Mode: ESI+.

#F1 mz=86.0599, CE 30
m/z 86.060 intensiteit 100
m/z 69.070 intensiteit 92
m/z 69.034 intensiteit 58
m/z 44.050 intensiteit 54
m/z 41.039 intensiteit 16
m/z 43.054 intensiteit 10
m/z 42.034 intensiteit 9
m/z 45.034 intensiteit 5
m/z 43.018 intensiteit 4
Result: Likely formula C4H7NO ([M+H]+, ion C4H8NO+). The spectrum may be mixed. tR 51 s.

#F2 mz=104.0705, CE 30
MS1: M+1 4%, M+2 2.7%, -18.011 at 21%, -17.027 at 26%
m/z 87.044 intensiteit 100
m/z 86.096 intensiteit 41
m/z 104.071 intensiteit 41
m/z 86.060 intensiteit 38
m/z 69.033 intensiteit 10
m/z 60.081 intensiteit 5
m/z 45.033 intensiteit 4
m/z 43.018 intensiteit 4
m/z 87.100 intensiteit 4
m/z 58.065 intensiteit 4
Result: Likely gamma-Aminobutyric acid, NCCCC(=O)O (C4H9NO2, [M+H]+). Likely class: Carboxylic acids and derivatives. tR 43 s.
Ranked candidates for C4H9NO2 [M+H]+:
gamma-Aminobutyric acid, NCCCC(=O)O, p=0.83
none of these, p=0.17

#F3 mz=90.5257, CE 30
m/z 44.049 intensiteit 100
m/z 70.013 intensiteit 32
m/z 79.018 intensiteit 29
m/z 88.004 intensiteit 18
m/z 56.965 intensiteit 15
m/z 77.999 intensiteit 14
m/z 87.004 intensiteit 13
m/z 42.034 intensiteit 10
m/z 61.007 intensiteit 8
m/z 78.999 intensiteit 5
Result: Not annotated. The spectrum may be mixed. tR 43 s.

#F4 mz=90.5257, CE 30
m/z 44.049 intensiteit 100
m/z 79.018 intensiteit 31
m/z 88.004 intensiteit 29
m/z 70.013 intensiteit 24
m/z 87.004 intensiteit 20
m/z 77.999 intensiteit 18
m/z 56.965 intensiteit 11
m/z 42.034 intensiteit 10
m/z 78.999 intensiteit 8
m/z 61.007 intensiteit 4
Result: Not annotated. The spectrum may be mixed. tR 49 s.

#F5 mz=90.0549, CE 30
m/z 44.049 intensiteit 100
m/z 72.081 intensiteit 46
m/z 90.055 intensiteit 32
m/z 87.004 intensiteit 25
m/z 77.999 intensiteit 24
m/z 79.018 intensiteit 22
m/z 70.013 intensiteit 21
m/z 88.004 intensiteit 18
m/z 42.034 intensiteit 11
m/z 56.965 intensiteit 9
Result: [M+H]+ of C3H7NO2; best candidate, uncertain: Alanine, CC(N)C(=O)O. Much of the strong signal is not assigned to this ion. The spectrum may be mixed. tR 47 s.

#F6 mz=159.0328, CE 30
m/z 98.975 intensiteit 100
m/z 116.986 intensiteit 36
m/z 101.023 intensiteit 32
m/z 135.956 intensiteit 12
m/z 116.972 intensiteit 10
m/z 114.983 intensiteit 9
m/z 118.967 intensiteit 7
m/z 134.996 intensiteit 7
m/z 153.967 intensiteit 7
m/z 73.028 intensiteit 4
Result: Likely inorganic or metal-containing ion. The spectrum may be mixed. tR 47 s.

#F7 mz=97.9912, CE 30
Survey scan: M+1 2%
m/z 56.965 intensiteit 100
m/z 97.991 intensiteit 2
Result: Likely inorganic or metal-containing ion. tR 48 s.

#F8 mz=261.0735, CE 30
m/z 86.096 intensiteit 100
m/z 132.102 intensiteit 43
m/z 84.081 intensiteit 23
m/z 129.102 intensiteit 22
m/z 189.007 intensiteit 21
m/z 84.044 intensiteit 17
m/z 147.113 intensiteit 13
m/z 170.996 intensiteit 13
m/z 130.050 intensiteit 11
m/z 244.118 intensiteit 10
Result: Low-mass fragments fit 132.102 C6H14NO2+, 129.102 C6H13N2O+, 86.096 C5H12N+, 84.081 C5H10N+, 84.044 C4H6NO+. The spectrum may be mixed. tR 48 s.

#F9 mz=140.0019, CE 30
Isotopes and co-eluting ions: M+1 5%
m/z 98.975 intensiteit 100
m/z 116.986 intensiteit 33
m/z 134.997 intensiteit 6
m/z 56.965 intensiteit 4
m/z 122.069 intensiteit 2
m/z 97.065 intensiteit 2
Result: Likely inorganic or metal-containing ion. tR 49 s.

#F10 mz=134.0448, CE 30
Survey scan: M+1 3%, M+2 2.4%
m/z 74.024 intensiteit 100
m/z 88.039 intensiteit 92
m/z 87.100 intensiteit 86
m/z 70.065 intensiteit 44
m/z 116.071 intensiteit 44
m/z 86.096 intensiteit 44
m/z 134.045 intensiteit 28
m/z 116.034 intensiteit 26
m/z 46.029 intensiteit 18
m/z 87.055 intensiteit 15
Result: Likely Aspartic acid, NC(CC(=O)O)C(=O)O (C4H7NO4, [M+H]+). tR 49 s.

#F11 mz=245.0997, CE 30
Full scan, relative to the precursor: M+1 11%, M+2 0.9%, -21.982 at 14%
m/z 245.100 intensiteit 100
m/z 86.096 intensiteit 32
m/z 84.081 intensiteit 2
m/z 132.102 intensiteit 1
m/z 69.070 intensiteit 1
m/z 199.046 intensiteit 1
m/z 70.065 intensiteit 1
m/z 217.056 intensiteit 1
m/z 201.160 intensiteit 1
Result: Low-mass fragments fit 86.096 C5H12N+, 84.081 C5H10N+. tR 48 s.

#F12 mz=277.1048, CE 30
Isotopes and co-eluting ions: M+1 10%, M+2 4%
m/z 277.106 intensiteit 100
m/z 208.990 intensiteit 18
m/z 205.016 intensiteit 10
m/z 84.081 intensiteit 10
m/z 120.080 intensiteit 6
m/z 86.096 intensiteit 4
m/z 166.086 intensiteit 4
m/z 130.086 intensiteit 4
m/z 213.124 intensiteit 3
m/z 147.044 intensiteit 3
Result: Low-mass fragments fit 166.086 C9H12NO2+, 130.086 C6H12NO2+, 120.080 C8H10N+, 86.096 C5H12N+, 84.081 C5H10N+. tR 50 s.

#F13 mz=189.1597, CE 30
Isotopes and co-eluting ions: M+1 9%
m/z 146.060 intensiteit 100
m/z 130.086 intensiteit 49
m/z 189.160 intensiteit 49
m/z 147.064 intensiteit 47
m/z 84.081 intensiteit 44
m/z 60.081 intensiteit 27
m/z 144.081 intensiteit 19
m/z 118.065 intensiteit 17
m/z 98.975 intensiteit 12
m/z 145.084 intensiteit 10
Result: Composition C9H21N2O2+; not identified further. tR 50 s.

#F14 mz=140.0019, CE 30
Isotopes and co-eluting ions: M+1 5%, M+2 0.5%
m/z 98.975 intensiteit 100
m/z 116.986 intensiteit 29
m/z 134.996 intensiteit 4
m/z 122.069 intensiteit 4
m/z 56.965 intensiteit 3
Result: Likely inorganic or metal-containing ion. tR 43 s.

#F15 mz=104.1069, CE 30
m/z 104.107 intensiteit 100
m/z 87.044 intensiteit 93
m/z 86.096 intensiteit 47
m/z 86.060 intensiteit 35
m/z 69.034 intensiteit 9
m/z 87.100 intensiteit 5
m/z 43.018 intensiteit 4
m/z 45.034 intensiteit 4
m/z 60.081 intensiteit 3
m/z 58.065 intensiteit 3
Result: Composition C5H14NO+; not identified further. The spectrum may be mixed. tR 49 s.

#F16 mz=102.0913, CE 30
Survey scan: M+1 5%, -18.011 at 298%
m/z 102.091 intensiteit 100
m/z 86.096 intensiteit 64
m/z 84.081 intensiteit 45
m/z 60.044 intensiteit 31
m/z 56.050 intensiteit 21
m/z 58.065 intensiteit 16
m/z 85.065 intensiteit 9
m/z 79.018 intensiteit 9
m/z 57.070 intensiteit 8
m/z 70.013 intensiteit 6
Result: Composition C5H12NO+; not identified further. tR 49 s.

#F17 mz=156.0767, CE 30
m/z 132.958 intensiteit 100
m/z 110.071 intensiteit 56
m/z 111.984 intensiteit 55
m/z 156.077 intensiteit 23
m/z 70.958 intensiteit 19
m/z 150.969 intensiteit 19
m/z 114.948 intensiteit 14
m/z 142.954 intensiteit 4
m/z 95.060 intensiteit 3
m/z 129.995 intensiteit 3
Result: Likely inorganic or metal-containing ion. The spectrum may be mixed. tR 49 s.

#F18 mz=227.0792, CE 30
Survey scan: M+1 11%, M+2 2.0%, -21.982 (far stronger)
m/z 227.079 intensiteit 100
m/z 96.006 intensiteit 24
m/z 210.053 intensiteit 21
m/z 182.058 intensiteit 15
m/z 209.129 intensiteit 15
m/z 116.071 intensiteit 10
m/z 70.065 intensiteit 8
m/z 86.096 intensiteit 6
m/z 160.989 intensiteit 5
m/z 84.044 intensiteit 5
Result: Tentatively Tryptophan, NC(Cc1c[nH]c2ccccc12)C(=O)O or a related isomer (C11H12N2O2, [M+Na]+). tR 51 s.
Ranked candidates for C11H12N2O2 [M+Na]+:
Tryptophan, NC(Cc1c[nH]c2ccccc12)C(=O)O, p=0.34
Isotryptophan, NC(Cc1cc2ccccc2[nH]1)C(=O)O, p=0.03
none of these, p=0.63

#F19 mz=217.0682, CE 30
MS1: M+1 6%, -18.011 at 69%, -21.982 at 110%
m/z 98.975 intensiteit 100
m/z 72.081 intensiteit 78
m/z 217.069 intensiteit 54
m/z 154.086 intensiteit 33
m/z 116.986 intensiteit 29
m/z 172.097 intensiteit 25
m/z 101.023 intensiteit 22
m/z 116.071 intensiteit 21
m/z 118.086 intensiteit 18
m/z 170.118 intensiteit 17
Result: No annotation. tR 51 s.

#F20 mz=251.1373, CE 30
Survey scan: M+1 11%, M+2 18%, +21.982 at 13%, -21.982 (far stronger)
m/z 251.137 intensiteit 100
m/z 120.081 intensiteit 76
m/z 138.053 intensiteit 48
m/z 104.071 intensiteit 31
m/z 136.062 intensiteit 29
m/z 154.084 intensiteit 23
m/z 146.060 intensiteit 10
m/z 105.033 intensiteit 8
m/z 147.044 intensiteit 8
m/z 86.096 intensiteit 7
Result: Best ion formula, uncertain: C11H20N2NaO3+. tR 46 s.

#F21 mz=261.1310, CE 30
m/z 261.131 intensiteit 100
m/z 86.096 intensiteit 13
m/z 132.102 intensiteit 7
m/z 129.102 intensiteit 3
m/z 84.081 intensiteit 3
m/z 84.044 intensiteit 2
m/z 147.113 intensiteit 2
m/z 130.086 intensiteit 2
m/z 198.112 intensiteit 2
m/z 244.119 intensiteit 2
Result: Low-mass fragments fit 132.102 C6H14NO2+, 129.102 C6H13N2O+, 86.096 C5H12N+, 84.081 C5H10N+, 84.044 C4H6NO+. The spectrum may be mixed. tR 50 s.

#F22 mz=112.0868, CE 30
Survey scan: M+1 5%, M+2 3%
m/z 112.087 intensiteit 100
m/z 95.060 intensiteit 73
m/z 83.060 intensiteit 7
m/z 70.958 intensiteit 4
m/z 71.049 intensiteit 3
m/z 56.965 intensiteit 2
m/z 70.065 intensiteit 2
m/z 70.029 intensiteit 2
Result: Best ion formula, uncertain: C5H10N3+. The call may need more than this one scan. tR 44 s.
Ranked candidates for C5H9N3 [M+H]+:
Histamine, NCCc1c[nH]cn1, p=0.34
none of these, p=0.66

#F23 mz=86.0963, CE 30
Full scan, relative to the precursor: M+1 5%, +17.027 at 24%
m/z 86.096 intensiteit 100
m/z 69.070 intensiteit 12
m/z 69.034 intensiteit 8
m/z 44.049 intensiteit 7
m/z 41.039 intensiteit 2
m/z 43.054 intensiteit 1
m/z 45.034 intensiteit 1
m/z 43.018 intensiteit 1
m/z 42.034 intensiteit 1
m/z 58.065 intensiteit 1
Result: Likely formula C5H11N ([M+H]+, ion C5H12N+). tR 47 s.
Ranked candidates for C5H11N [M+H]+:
3-methylbutan-1-imine, CC(C)CC=N, p=0.14
Piperidine, C1CCNCC1, p=0.07
2-Methylpyrrolidine, CC1CCCN1, p=0.04
none of these, p=0.75

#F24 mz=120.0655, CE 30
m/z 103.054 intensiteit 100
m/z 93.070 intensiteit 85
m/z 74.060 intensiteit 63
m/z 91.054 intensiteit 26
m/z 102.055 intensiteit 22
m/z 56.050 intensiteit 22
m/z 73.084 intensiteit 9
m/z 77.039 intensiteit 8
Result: Composition C4H10NO3+; not identified further. The spectrum may be mixed. tR 49 s.

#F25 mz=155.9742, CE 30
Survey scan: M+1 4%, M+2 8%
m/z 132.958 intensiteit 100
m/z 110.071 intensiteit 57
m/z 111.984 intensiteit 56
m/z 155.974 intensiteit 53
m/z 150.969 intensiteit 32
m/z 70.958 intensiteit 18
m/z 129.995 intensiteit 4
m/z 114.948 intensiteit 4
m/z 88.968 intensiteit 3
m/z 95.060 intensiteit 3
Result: Likely inorganic or metal-containing ion. tR 48 s.

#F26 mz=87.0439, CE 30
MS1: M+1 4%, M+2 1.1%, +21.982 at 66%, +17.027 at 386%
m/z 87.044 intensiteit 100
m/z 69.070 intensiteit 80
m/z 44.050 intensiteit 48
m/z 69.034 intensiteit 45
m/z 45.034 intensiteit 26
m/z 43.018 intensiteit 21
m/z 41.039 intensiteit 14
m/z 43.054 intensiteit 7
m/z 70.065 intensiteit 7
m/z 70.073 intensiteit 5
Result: Likely formula C4H6O2 ([M+H]+, ion C4H7O2+). tR 48 s.

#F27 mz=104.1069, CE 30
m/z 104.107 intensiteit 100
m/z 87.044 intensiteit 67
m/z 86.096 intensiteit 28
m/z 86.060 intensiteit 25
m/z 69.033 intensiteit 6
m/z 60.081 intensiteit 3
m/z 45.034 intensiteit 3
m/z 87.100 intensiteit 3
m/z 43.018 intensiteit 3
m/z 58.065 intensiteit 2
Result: Composition C5H14NO+; not identified further. The spectrum may be mixed. tR 43 s.

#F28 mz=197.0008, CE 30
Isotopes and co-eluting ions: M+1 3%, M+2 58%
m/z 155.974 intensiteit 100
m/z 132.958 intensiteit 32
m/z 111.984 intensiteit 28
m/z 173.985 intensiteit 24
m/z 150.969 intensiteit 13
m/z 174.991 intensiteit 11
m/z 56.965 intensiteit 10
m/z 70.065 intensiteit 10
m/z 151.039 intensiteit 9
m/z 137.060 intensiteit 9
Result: Likely metal adduct ion. tR 50 s.

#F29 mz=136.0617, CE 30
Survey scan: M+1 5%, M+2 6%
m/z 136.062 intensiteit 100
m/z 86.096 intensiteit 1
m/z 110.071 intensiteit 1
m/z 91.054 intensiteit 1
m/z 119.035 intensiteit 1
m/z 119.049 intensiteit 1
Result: Best ion formula, uncertain: C5H6N5+. tR 46 s.

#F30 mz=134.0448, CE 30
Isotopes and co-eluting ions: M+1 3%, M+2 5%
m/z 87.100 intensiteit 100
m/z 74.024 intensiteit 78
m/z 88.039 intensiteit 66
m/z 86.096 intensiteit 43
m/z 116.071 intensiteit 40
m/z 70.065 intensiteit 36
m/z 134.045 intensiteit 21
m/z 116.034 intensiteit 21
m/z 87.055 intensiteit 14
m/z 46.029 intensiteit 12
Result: Composition C4H8NO4+; not identified further. tR 43 s.

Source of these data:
Source: Medicago sativa (alfalfa silage)
Acquired on: Thermo Orbitrap Exploris 120
Sample metadata: treatment: Lactiplantibacillus plantarum BX62 inoculation; material: alfalfa silage; method: positive mode; chromatography: Reversed phase; Phenomenex Kinetex HILIC (50 x 2.1 mm, 2.6 μm); sample source: BX62 Silage
Title: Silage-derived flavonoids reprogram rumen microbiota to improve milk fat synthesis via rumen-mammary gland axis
